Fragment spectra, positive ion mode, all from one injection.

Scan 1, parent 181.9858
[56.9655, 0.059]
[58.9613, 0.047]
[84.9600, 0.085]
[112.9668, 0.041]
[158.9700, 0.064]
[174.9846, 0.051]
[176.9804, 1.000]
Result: Reads as inorganic or metal-containing ion. Elutes at 273 s.

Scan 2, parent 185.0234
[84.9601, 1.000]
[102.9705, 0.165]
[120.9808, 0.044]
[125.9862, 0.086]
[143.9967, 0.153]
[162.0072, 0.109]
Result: Likely calcium adduct ion: CaC5H9N2O3+. Elutes at 268 s.

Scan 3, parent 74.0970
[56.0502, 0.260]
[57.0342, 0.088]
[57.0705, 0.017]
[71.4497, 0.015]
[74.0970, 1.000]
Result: Tentative composition C4H12N+. Elutes at 275 s.

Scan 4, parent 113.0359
[68.0501, 0.033]
[69.0341, 0.266]
[70.0293, 0.411] "C3H4NO+ loss of HNCO"
[90.0012, 0.047]
[95.0243, 0.028] "C4H3N2O+ loss of H2O"
[96.0083, 0.254] "C4H2NO2+ loss of NH3"
[113.0347, 1.000] "C4H5N2O2+ (precursor)"
Result: [M+H]+ of C4H4N2O2; best candidate, uncertain: Uracil, O=c1cc[nH]c(=O)[nH]1. Elutes at 272 s.
Ranked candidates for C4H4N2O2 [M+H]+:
- Uracil, O=c1cc[nH]c(=O)[nH]1 (52%)
- not listed (48%)

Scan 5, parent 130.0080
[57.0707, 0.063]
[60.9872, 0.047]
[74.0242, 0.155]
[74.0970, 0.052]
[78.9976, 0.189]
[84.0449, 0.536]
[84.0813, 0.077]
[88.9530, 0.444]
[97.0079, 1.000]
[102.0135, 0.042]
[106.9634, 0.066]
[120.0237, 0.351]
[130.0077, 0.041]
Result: Unassigned. Elutes at 275 s.

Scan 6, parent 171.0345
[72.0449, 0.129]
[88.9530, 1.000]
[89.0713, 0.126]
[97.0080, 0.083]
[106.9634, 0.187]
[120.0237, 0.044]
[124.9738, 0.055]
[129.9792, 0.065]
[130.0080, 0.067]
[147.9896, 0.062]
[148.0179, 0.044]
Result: Not annotated. Elutes at 275 s.

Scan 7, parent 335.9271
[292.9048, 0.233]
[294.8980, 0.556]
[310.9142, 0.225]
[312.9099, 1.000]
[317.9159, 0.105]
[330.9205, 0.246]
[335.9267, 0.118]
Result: Reads as inorganic or metal-containing ion. Elutes at 268 s.

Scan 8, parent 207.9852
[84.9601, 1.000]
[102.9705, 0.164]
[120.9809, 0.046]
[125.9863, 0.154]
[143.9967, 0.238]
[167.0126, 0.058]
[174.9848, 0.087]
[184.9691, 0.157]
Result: Reads as inorganic or metal-containing ion. Elutes at 268 s.

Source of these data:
MS platform: Q Exactive Plus
Study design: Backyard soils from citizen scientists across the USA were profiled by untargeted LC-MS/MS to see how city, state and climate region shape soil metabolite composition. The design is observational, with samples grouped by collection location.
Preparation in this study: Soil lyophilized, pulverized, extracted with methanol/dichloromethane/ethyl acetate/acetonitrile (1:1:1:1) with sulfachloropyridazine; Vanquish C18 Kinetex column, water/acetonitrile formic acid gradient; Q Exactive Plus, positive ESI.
Run details: setting: city: Blue Springs; state: MO; extract: methanol/dichloromethane/ethyl acetate/acetonitrile 1:1:1:1; method: C18 reverse phase, positive mode, Q Exactive Plus; material: backyard soil
Data set: Universtiy of Oklahoma USA soils 2019
